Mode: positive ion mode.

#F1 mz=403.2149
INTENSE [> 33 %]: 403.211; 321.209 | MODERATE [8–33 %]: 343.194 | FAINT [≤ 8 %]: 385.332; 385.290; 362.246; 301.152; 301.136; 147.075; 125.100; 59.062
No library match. Ranked ion formulas (unconfirmed): C23H32ClN2O2+, score 0.22. Mass differences fit C2H4O2 to 343.194. Retention time: 2.5 min.

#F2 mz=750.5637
INTENSE [> 33 %]: 750.558 [C40H81NO9P+ (precursor)] | MODERATE [8–33 %]: 609.487 [C33H70O7P+]; 184.073 [C5H15NO4P+] | FAINT [≤ 8 %]: 748.182; 732.570; 692.525 [C37H75NO8P+]; 624.503; 602.526; 565.524; 445.269
Best ion formula, uncertain: C40H81NO9P+. Estimated probability 0.56. Retention time: 6.0 min.

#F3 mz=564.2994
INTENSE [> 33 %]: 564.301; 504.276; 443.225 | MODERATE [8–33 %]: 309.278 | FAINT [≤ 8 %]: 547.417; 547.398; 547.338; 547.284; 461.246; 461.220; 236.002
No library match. Ranked ion formulas (unconfirmed): C30H46NO7S+, score 0.09. Mass differences fit C2H4O2 to 504.276. Retention time: 3.0 min.

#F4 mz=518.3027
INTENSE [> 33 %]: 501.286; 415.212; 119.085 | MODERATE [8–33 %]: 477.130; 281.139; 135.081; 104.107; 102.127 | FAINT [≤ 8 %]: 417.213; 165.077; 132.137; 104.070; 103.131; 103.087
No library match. No formula scored well. By mass alone: 135.081 C9H11O+, 104.107 C5H14NO+, 103.087 C4H11N2O+, 102.127 C6H16N+. Retention time: 0.7 min.

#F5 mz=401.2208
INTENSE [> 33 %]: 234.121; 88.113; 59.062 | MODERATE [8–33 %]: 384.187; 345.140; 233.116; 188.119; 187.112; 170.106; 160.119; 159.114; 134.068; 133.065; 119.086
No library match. No formula scored well. By mass alone: 119.086 C9H11+, 88.113 C5H14N+. Retention time: 1.0 min.

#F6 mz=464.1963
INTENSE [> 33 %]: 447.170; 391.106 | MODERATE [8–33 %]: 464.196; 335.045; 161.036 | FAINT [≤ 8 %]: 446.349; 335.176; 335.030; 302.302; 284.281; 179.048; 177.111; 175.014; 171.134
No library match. Ranked ion formulas (unconfirmed): C25H32NNaO4P+, score 0.79. Top candidate: [M+Na]+ of C25H32NO4P. If C25H32NNaO4P+: main product ions: 447.170 C25H29NaO4P+, 391.106 C21H21NaO4P+, 335.045 C17H13NaO4P+. Mass differences fit NH3 to 447.170. Retention time: 1.4 min.

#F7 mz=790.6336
INTENSE [> 33 %]: 732.551 [C40H79NO8P+] | MODERATE [8–33 %]: 605.541 [C38H71NO4+•]; 184.073 [C5H15NO4P+] | FAINT [≤ 8 %]: 649.517 [C36H74O7P+]; 604.535; 603.532
Best ion formula, uncertain: C44H89NO8P+. A better scan would help confirm this. Estimated probability 0.89. Retention time: 6.2 min.

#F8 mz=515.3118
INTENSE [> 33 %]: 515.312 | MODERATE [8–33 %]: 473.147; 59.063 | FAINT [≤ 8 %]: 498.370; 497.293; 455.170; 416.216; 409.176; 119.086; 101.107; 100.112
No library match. No formula scored well. By mass alone: 119.086 C9H11+, 101.107 C5H13N2+, 100.112 C6H14N+. Retention time: 0.9 min.

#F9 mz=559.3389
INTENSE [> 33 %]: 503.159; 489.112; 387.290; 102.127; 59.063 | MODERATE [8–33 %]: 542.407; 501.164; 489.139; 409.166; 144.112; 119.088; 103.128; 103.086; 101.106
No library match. No formula scored well. By mass alone: 144.112 C6H14N3O+, 103.086 C4H11N2O+, 102.127 C6H16N+. Retention time: 1.0 min.

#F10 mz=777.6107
INTENSE [> 33 %]: 777.605 [C42H86N2O8P+ (precursor)] | MODERATE [8–33 %]: 719.545; 592.538 [C34H75NO4P+]; 184.073 [C5H15NO4P+] | FAINT [≤ 8 %]: 651.536; 636.512; 628.533; 627.537; 591.532; 578.523 [C33H73NO4P+]; 185.077
Best ion formula, uncertain: C42H86N2O8P+. This ion alone may not settle the call. Estimated probability 0.57. Retention time: 6.0 min.

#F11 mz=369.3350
INTENSE [> 33 %]: 369.337 [C23H45O3+ (precursor)] | MODERATE [8–33 %]: 267.268 [C18H35O+]; 85.065 [C5H9O+] | FAINT [≤ 8 %]: 334.342; 324.324; 301.129; 285.281; 137.133 [C10H17+]; 123.122; 95.085 [C7H11+]; 89.116; 85.103; 71.085 [C5H11+]; 57.071 [C4H9+]
Best ion formula, uncertain: C23H45O3+. A better scan would help confirm this. Estimated probability 0.80. Retention time: 5.6 min.
Ranked candidates for C23H44O3 [M+H]+: 1-(oxan-2-yloxy)octadecan-9-one, CCCCCCCCCC(=O)CCCCCCCCOC1CCCCO1 (9%); oxolan-2-ylmethyl octadecanoate, CCCCCCCCCCCCCCCCCC(=O)OCC1CCCO1 (5%); something else (86%)

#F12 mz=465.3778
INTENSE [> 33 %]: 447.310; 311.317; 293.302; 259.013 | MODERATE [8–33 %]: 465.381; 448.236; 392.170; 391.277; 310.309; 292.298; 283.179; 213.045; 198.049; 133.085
Best ion formula, uncertain: C25H53O7+. This ion alone may not settle the call. Retention time: 2.1 min.

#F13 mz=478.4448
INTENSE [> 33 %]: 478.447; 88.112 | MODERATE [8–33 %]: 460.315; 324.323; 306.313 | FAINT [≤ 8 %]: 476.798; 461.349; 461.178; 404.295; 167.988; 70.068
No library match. Ranked ion formulas (unconfirmed): C31H60NS+, score 0.09. By mass alone: 88.112 C5H14N+. Retention time: 2.7 min.

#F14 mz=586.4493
INTENSE [> 33 %]: 586.450 [C29H64NO10+ (precursor)] | MODERATE [8–33 %]: 415.254 [C18H39O10+] | FAINT [≤ 8 %]: 569.426 [C29H61O10+]; 569.405; 569.386; 526.185; 512.182; 371.228 [C16H35O9+]; 287.256 [C17H35O3+]; 265.164 [C12H25O6+]; 243.233 [C15H31O2+]; 177.113 [C8H17O4+]; 133.086 [C6H13O3+]; 89.059 [C4H9O2+]
Tentatively CCCCCCCCCCCOCCOCCOCCOCCOCCOCCOCCOCCOCCO or a related isomer (C29H60O10, [M+NH4]+). Estimated probability 0.50. Retention time: 1.3 min.
Ranked candidates for C29H60O10 [M+NH4]+: CCCCCCCCCCCOCCOCCOCCOCCOCCOCCOCCOCCOCCO (24%); CCCCCCCCCC(C)OCCOCCOCCOCCOCCOCCOCCOCCOCCO (in silico) (5%); something else (71%)

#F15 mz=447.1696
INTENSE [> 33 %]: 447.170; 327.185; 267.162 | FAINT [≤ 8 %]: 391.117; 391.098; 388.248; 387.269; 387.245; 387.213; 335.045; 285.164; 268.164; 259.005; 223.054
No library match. Ranked ion formulas (unconfirmed): C21H27N4O5S+, score 0.17. Retention time: 1.5 min.

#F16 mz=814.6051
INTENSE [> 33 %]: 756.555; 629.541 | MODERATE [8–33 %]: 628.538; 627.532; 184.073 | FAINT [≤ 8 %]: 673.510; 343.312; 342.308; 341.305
Best ion formula, uncertain: C47H86NNaO6P+. This ion alone may not settle the call. Estimated probability 0.51. Retention time: 5.9 min.

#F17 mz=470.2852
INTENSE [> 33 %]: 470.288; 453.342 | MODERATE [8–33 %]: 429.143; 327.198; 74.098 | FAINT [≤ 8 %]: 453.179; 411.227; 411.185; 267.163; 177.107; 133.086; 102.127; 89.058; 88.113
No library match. No formula scored well. By mass alone: 102.127 C6H16N+, 88.113 C5H14N+, 74.098 C4H12N+. Retention time: 1.0 min.

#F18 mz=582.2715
INTENSE [> 33 %]: 565.246 [C29H43O7P2+] | MODERATE [8–33 %]: 582.275 [C29H46NO7P2+ (precursor)]; 565.413; 509.185 [C25H35O7P2+]; 431.336 | FAINT [≤ 8 %]: 453.124; 413.327; 335.180; 279.116; 271.209; 223.050
Best ion formula, uncertain: C29H46NO7P2+. Estimated probability 0.59. Retention time: 4.8 min.

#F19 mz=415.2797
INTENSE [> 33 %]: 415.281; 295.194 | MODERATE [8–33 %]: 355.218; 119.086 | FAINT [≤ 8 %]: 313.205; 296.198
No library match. Ranked ion formulas (unconfirmed): C21H39N2O6+, score 0.16. By mass alone: 119.086 C9H11+. Retention time: 2.3 min.

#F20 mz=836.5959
INTENSE [> 33 %]: 651.534 | MODERATE [8–33 %]: 754.534 [C42H76NO8S+]; 738.622 [C44H84NO7+] | FAINT [≤ 8 %]: 756.633; 576.571
Likely the lipid SHexCer 38:1;O2 (C44H85NO11S, [M+H]+). A better scan would help confirm this. Estimated probability 0.83. Retention time: 6.2 min.

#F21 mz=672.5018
INTENSE [> 33 %]: 672.504 [C37H70NO9+ (precursor)] | MODERATE [8–33 %]: 637.468 [C37H65O8+]; 483.368 [C28H51O6+]; 467.375 [C28H51O5+]; 399.237 [C21H35O7+]; 381.226; 227.127 [C12H19O4+] | FAINT [≤ 8 %]: 655.481 [C37H67O9+]; 655.341; 655.288; 547.025; 394.298; 171.101 [C9H15O3+]; 155.106
Best ion formula, uncertain: C37H70NO9+. Retention time: 3.6 min.

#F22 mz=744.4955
INTENSE [> 33 %]: 726.574; 685.422 [C35H67KO8P+]; 547.469 [C35H63O4+]; 184.073 | MODERATE [8–33 %]: 603.536; 565.481 [C35H65O5+]; 564.527; 337.274 [C21H37O3+]; 311.256 [C19H35O3+]; 285.242 [C17H33O3+] | FAINT [≤ 8 %]: 601.506; 546.525 [C36H68NO2+]
Likely the lipid PC 30:0 (C38H76NO8P, [M+K]+). This ion alone may not settle the call. Estimated probability 0.80. Retention time: 6.1 min.

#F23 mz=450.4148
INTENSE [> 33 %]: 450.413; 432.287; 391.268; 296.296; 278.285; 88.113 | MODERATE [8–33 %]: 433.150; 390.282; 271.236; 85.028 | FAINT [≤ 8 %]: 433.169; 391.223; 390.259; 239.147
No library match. No formula scored well. By mass alone: 88.113 C5H14N+, 85.028 C4H5O2+. Retention time: 1.8 min.

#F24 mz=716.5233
INTENSE [> 33 %]: 657.389; 573.487 [C37H65O4+] | MODERATE [8–33 %]: 699.490 [C39H72O8P+]; 601.514; 162.955 | FAINT [≤ 8 %]: 698.565; 631.449 [C38H64O5P+]; 601.541; 572.373 [C30H55NO7P+]; 184.072 [C5H15NO4P+]
Best ion formula, uncertain: C39H75NO8P+. A better scan would help confirm this. Estimated probability 0.69. Retention time: 5.4 min.

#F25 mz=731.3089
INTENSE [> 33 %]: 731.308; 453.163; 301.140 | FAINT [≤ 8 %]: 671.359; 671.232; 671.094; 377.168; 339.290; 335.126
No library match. Ranked ion formulas (unconfirmed): C40H48N2O9P+, score 0.15. Retention time: 1.5 min.

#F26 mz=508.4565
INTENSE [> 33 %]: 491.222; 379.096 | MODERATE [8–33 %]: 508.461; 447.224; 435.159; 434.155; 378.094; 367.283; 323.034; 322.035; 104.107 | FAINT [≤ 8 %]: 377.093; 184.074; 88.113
Best ion formula, uncertain: C28H62NO6+. This spectrum alone may not be enough to confirm it. Retention time: 2.2 min.

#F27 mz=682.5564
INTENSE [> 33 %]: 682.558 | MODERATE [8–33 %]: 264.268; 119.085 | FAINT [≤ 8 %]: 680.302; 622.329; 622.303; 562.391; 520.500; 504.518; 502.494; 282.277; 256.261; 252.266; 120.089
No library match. No formula scored well. Mass differences fit C6H10O5 to 520.500, C6H12O6 to 502.494. Retention time: 6.1 min.

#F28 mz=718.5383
INTENSE [> 33 %]: 718.539 [C39H77NO8P+ (precursor)]; 603.532 | MODERATE [8–33 %]: 575.490; 339.287 [C21H39O3+]; 282.280 [C18H36NO+] | FAINT [≤ 8 %]: 701.522; 701.488; 700.527 [C39H75NO7P+]; 577.513; 577.490; 313.269; 308.292; 184.072 [C5H15NO4P+]; 88.113 [C5H14N+]
Best ion formula, uncertain: C39H77NO8P+. Class: Glycerophospholipids. Estimated probability 0.53. Retention time: 5.3 min.

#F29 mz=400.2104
INTENSE [> 33 %]: 400.212 [C23H30NO5+ (precursor)]; 383.186 [C23H27O5+]; 233.117 [C14H17O3+]; 187.111 [C13H15O+]; 133.064 [C9H9O+]; 88.113 | MODERATE [8–33 %]: 341.262; 337.178 [C22H25O3+]; 249.112 [C14H17O4+]; 169.102; 159.115; 119.085 [C9H11+]; 85.029 [C4H5O2+] | FAINT [≤ 8 %]: 340.259
Best ion formula, uncertain: C23H30NO5+. Estimated probability 0.72. Retention time: 1.1 min.

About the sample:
Organism or sample type: Mus musculus
Study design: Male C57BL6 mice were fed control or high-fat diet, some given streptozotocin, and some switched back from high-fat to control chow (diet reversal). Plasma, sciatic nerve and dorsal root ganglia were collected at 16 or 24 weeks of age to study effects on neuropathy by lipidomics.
Sample: treatment: high-fat diet plus streptozotocin, diet reversed to control; material: sciatic nerve; strain: C57BL/6; time: 24 weeks of age
Title: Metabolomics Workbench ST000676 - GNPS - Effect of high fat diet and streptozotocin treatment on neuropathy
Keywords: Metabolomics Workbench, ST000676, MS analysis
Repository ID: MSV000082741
